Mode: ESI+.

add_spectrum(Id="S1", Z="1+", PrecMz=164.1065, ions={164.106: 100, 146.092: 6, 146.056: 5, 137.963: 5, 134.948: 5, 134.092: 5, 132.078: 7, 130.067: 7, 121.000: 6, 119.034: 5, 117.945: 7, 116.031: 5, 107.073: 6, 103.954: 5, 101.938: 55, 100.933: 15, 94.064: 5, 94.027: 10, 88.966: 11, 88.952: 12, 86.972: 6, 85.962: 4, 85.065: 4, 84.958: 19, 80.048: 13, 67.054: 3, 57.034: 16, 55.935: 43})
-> C10H14NO+; most likely C10H13NO as [M+H]+. No structure assigned. Some main peaks are unassigned, so the spectrum may be mixed. Eluted at 3.1 min.

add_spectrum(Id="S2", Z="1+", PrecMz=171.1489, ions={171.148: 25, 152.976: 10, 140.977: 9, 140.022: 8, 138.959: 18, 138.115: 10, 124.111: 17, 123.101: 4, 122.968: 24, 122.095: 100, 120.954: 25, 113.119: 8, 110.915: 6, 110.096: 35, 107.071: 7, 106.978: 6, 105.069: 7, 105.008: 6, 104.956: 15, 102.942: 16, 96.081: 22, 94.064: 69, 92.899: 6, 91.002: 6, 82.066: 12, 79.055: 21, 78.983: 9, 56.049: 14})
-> C9H19N2O+; most likely C9H18N2O as [M+H]+. No structure assigned. Eluted at 3.1 min.
Peaks:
171.148 precursor
124.111 C8H14N+ (CH5NO lost)
122.095 C8H12N+ (CH7NO lost)
110.096 C7H12N+ (C2H7NO lost)
96.081 C6H10N+ (C3H9NO lost)
94.064 C6H8N+ (C3H11NO lost)
82.066 C5H8N+ (C4H11NO lost)
79.055 C6H7+ (C3H12N2O lost)
56.049 C3H6N+ (C6H13NO lost)
Possible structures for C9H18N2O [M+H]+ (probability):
6-methoxy-1,2,3,4,4a,5,6,7,8,8a-decahydroquinoxaline, COC1CCC2NCCNC2C1, p=0.06
COCCCN1C=CC(N)CC1 (in silico), p=0.04
1,5-dimethyl-3,7-diazabicyclo[3.3.1]nonan-9-ol, CC12CNCC(C)(CNC1)C2O, p=0.03
not listed, p=0.87

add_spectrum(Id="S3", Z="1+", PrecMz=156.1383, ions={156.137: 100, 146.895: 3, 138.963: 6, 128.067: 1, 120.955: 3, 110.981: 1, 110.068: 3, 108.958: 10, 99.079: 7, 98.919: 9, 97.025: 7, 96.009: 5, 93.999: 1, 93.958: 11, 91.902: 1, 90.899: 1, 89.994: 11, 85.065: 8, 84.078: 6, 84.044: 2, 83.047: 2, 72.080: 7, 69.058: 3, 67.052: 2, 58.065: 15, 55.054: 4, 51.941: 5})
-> C9H18NO+; most likely C9H17NO as [M+H]+. No structure assigned. Eluted at 3.1 min.

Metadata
Source: Mus musculus
Instrument: 6545 Q-TOF LC/MS
Health: ARDS
Material: bronchoalveolar lavage fluid
Extract: chloroform-methanol-water (1:3:1)
Treatment: ARDS, engineered EVs (IL10)
Latitude and longitude as deposited: 40.00 N, 83.02 W
Study: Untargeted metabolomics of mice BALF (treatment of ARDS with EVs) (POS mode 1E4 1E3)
